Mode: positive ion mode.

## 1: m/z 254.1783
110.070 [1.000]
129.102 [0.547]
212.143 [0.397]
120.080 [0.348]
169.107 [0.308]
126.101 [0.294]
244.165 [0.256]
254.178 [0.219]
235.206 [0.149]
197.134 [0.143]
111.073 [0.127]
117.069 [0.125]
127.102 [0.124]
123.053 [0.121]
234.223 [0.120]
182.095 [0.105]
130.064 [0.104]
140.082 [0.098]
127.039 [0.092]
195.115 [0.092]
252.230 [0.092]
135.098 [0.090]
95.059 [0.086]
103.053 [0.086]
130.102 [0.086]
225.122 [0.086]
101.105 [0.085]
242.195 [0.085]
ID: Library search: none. Formula: undetermined. Retention 206 s.

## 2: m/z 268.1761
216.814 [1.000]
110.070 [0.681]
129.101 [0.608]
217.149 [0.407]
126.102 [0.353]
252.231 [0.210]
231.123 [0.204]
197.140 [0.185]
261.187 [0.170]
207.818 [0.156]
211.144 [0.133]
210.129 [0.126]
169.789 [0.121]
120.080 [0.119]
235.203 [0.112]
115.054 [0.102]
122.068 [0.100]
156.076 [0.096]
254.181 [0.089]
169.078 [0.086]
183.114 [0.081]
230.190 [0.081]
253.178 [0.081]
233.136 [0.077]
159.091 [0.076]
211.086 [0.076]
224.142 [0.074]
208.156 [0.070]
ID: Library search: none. Formula: undetermined. By mass alone: 115.054 C9H7+. Retention 233 s.

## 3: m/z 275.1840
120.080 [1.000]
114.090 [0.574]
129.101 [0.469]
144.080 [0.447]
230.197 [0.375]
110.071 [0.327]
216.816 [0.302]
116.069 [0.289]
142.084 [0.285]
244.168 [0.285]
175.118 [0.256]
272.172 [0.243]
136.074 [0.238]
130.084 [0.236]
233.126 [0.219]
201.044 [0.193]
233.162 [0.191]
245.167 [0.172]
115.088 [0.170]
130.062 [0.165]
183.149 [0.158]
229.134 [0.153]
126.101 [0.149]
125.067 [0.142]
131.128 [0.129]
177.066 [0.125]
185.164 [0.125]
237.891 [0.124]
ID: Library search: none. Formula: undetermined. By mass alone: 131.128 C5H15N4+. Retention 235 s.

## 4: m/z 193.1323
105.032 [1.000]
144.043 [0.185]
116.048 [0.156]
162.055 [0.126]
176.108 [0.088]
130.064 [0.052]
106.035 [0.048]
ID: Likely formula C11H16N2O ([M+H]+, ion C11H17N2O+). Likely class: Benzene and substituted derivatives. Retention 99 s.
Structure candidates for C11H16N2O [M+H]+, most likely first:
  Aminobutyl benzamide, NCCCCNC(=O)c1ccccc1 0.26
  other 0.74
Peaks:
  130.064 C9H8N+
  116.048 C8H6N+
  105.032 C7H5O+

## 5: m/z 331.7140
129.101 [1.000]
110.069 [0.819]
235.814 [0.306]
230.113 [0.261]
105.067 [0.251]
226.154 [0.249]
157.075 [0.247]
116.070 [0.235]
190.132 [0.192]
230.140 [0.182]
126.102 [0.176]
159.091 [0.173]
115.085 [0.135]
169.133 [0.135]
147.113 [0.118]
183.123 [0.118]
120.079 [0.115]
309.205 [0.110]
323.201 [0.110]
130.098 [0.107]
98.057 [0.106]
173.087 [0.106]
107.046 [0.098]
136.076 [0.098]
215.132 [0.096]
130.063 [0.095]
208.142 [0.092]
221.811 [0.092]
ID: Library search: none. Formula: undetermined. By mass alone: 116.070 C5H10NO2+, 115.085 C5H11N2O+. Retention 220 s.

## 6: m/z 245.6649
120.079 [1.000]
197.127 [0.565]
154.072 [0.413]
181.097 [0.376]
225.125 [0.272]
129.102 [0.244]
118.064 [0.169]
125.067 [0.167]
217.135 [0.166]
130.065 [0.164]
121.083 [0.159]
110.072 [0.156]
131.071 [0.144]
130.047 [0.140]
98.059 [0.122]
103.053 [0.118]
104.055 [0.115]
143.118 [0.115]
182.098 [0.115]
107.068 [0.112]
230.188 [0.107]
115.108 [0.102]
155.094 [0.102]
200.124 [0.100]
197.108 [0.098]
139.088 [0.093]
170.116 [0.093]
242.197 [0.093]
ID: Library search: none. Formula: undetermined. Retention 206 s.

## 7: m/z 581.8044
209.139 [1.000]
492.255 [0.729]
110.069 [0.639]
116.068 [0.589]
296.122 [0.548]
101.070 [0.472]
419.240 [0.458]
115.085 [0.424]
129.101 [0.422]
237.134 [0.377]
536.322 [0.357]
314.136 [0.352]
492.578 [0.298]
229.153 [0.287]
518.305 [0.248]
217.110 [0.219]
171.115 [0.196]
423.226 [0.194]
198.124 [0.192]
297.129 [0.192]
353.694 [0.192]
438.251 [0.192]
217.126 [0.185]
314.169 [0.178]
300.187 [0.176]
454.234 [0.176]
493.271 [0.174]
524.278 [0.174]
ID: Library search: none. Formula: undetermined. By mass alone: 116.068 C5H10NO2+, 115.085 C5H11N2O+, 101.070 C4H9N2O+. Retention 213 s.

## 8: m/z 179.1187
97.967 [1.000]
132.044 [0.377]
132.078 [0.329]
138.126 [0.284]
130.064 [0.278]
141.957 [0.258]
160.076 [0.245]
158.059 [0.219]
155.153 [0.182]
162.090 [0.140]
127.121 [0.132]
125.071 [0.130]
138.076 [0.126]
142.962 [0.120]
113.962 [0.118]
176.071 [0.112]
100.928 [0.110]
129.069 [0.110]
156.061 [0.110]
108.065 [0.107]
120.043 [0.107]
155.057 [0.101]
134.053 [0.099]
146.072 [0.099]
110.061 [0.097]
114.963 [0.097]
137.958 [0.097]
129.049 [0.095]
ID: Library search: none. Formula: undetermined. By mass alone: 110.061 C6H8NO+. Retention 235 s.

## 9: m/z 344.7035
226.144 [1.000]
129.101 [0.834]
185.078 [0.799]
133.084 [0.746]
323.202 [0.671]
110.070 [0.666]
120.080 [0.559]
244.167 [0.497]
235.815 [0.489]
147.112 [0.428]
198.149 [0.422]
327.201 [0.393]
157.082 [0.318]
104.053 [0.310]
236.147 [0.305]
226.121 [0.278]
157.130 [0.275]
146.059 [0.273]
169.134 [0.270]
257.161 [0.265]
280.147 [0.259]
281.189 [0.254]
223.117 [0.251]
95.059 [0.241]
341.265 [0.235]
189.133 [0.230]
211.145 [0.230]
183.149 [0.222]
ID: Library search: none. Formula: undetermined. Retention 223 s.

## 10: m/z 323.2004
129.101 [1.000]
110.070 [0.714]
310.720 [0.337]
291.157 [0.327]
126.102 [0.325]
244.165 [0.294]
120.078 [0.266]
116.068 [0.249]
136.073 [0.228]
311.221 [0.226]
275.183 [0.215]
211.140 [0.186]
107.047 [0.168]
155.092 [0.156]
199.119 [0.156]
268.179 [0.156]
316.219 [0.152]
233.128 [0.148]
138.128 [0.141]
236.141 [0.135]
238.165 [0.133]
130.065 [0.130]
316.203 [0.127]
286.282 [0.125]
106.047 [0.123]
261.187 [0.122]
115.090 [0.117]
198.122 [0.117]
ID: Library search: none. Formula: undetermined. By mass alone: 138.128 C9H16N+, 116.068 C5H10NO2+, 106.047 C3H8NO3+. Retention 223 s.

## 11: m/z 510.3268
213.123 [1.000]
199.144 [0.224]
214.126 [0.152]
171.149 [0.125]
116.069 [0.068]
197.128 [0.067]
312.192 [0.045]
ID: [M+H]+ of C25H43N5O6; probably CC(C)C(N)C(=O)NC(C(=O)NC(C(=O)N1CCCC1C(=O)N1CCCC1C(=O)O)C(C)C)C(C)C or a near isomer. Likely class: Polypeptides. Retention 240 s.
Structure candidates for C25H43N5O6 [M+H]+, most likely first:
  CC(C)C(N)C(=O)NC(C(=O)NC(C(=O)N1CCCC1C(=O)N1CCCC1C(=O)O)C(C)C)C(C)C 0.78
  other 0.22
Peaks:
  312.192 C15H26N3O4+
  199.144 C10H19N2O2+
  197.128 C10H17N2O2+
  171.149 C9H19N2O+
  116.069 C5H10NO2+

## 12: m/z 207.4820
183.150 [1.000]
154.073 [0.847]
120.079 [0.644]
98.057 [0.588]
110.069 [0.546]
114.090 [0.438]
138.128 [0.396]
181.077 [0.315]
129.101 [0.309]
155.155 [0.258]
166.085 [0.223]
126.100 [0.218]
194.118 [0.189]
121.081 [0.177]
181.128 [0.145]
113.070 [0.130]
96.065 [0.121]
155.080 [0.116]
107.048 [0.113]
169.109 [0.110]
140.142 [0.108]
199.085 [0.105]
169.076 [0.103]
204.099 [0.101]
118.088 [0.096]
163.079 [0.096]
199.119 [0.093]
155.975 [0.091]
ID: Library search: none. Formula: undetermined. Retention 233 s.

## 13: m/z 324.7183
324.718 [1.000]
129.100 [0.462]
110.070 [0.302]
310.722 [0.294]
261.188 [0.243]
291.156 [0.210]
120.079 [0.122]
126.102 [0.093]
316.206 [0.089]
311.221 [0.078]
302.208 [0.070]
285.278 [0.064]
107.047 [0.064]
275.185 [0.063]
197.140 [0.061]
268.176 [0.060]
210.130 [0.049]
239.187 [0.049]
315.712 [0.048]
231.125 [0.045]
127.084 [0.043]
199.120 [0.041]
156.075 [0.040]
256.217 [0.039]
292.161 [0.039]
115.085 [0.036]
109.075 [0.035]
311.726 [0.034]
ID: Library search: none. Formula: undetermined. By mass alone: 115.085 C5H11N2O+. Retention 227 s.

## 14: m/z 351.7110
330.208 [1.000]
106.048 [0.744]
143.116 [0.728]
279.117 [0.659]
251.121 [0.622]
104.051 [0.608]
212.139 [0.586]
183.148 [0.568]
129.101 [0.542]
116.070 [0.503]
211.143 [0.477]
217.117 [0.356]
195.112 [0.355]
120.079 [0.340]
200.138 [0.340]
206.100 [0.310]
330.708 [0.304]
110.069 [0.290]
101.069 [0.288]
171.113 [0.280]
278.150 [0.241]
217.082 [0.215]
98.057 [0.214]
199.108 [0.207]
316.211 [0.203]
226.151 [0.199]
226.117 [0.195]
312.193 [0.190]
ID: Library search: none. Formula: undetermined. By mass alone: 116.070 C5H10NO2+, 106.048 C3H8NO3+, 101.069 C4H9N2O+. Retention 243 s.

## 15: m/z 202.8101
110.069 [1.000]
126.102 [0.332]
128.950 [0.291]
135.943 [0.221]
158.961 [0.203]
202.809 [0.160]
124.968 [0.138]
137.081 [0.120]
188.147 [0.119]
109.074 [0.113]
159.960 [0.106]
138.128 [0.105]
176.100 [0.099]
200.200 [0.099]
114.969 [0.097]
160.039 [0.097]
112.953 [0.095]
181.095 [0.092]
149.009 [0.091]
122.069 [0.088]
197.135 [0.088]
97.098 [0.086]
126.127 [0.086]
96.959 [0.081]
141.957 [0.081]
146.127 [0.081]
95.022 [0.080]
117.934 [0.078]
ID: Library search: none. Formula: undetermined. Retention 205 s.

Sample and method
Organism: Photorhabdus
Instrument: impact
Preparation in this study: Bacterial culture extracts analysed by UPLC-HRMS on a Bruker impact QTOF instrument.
Dataset: Xenorhabdus Photorhabdus GoetheUni
Accession: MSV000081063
